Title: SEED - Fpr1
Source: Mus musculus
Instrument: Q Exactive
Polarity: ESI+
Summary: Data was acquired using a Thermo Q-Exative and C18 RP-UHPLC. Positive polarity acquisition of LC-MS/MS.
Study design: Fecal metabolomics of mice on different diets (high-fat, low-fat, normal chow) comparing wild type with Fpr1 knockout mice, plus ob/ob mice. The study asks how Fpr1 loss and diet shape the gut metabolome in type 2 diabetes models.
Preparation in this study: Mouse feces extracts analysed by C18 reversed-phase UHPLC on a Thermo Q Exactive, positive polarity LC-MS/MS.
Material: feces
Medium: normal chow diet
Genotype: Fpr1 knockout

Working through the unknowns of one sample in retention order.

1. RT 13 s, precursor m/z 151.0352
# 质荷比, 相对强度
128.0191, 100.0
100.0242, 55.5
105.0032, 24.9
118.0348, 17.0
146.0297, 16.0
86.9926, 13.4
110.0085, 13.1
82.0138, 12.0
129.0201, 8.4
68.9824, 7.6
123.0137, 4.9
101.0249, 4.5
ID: Reads as magnesium adduct ion (MgC5H7N2O2+). Estimated probability 0.79.

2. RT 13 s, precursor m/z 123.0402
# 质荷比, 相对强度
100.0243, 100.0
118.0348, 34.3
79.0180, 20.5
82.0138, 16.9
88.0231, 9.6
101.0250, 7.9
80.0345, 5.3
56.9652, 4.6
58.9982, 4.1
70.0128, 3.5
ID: Reads as magnesium adduct ion (MgC4H7N2O+). Estimated probability 0.60.

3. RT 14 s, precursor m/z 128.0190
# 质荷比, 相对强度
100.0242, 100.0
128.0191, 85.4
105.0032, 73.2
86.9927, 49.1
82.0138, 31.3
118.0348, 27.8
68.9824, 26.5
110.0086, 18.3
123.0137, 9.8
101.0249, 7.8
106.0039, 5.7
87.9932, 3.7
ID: Reads as magnesium adduct ion (MgC3H6NO3+). Estimated probability 0.73.

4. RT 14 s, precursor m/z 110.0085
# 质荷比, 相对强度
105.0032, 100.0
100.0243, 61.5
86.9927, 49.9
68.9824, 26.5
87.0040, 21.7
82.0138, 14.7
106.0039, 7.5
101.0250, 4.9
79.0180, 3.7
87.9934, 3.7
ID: Reads as magnesium adduct ion (MgC3H4NO2+). Estimated probability 0.96.

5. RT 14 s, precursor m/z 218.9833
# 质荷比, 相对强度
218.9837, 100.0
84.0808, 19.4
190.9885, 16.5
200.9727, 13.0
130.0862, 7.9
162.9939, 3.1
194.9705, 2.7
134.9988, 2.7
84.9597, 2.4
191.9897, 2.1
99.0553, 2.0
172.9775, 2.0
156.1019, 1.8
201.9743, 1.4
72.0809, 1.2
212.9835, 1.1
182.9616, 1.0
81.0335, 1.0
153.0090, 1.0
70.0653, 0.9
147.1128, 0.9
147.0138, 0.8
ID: Tentative composition C7H4N2NaO3S+. This spectrum alone may not be enough to confirm it. Estimated probability 0.69.
Fragment ions: 134.9988 C4H4N2NaS+ loss of C3O3 | 162.9939 C5H4N2NaOS+ loss of C2O2 | 190.9885 C6H4N2NaO2S+ loss of CO | 218.9837 C7H4N2NaO3S+ precursor

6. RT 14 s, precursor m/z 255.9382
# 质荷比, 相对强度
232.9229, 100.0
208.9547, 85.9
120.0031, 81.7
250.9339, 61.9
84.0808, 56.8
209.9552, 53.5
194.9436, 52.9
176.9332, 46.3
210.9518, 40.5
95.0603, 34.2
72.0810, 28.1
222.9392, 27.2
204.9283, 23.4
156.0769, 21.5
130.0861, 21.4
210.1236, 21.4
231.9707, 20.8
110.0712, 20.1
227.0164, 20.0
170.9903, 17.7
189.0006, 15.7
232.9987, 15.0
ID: Reads as inorganic or metal-containing ion. A better scan would help confirm this. Estimated probability 0.78.

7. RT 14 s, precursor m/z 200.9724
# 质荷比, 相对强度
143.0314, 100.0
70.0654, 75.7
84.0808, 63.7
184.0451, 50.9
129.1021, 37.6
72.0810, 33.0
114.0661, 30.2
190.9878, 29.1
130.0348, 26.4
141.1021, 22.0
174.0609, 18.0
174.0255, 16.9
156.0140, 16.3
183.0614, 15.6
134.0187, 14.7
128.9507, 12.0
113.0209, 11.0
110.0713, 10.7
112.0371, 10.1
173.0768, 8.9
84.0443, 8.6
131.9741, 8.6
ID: Reads as iron adduct ion (FeC5H7NO4+). A better scan would help confirm this. Estimated probability 0.95.

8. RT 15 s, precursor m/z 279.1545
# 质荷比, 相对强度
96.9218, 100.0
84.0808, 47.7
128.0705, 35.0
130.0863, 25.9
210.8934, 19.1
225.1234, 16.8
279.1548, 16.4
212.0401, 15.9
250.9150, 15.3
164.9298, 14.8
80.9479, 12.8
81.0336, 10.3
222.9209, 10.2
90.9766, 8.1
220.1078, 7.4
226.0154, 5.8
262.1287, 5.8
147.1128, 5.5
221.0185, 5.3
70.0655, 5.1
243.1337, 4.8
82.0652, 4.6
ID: Tentative composition C11H23N2O6+. Much of the strong signal is not assigned to this ion.

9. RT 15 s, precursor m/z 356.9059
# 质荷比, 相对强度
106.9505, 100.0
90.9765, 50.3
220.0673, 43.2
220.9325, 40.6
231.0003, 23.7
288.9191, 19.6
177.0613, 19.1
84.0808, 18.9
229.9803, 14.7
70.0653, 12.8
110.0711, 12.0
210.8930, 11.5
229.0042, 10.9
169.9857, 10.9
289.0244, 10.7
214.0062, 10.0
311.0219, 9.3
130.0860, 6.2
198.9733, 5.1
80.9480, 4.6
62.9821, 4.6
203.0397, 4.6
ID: Reads as inorganic or metal-containing ion. A better scan would help confirm this. Estimated probability 0.74.

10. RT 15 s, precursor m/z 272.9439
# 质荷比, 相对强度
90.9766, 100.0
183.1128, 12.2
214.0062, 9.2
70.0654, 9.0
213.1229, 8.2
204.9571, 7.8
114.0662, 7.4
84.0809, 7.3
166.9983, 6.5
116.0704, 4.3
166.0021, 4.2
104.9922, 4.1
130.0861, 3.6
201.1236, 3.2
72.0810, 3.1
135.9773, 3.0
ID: Reads as inorganic or metal-containing ion. A better scan would help confirm this. Estimated probability 0.78.

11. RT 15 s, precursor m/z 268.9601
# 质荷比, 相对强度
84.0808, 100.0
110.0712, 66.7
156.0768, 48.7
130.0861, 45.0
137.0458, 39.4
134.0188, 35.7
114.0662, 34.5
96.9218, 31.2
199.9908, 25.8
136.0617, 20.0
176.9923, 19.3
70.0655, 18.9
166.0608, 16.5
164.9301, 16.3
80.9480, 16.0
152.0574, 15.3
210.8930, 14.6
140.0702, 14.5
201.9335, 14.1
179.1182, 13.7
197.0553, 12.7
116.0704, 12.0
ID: Unknown.

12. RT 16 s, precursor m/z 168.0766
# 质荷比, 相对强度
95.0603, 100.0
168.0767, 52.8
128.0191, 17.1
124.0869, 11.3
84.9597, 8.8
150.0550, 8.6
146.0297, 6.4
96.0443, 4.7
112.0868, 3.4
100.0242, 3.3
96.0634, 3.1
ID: Likely Spinacine, O=C(O)C1Cc2[nH]cnc2CN1 (C7H9N3O2, [M+H]+). Estimated probability 0.85.
Fragment ions: 95.0603 C5H7N2+ loss of C2H3NO2 | 96.0443 C5H6NO+ loss of C2H4N2O | 124.0869 C6H10N3+ loss of CO2 | 168.0767 C7H10N3O2+ precursor
Structure candidates for C7H9N3O2 [M+H]+, most likely first: Spinacine, O=C(O)C1Cc2[nH]cnc2CN1, p=85% | something else, p=15%

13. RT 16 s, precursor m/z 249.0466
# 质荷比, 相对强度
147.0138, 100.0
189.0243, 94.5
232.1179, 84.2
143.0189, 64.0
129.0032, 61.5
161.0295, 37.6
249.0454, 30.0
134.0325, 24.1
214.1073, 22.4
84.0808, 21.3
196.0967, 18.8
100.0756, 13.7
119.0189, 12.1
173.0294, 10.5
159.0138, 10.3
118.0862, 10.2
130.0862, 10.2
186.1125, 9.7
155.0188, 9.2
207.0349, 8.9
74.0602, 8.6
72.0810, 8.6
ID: Fragments with one fitting formula: 74.0602 C3H8NO+.

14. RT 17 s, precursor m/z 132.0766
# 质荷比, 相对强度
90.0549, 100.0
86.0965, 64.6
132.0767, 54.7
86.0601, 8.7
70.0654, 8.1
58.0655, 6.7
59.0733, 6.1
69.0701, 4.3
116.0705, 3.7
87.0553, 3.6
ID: Likely Creatine, CN(CC(=O)O)C(=N)N (C4H9N3O2, [M+H]+). Estimated probability 0.88.
Fragment ions: 58.0655 C3H8N+ loss of CH2N2O2 | 90.0549 C3H8NO2+ loss of CH2N2 | 132.0767 C4H10N3O2+ precursor
Structure candidates for C4H9N3O2 [M+H]+, most likely first: Creatine, CN(CC(=O)O)C(=N)N, p=88% | something else, p=12%

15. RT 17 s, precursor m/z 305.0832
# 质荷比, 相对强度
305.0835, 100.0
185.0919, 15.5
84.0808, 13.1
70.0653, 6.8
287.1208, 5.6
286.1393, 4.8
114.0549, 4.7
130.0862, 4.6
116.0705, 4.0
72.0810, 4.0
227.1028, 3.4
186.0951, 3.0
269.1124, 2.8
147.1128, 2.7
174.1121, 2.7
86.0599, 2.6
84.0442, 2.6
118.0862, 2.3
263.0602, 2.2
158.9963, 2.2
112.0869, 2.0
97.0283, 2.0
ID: Fragments with one fitting formula: 112.0869 C5H10N3+, 97.0283 C5H5O2+, 86.0599 C4H8NO+, 84.0808 C5H10N+, 84.0442 C4H6NO+, 72.0810 C4H10N+, 70.0653 C4H8N+.
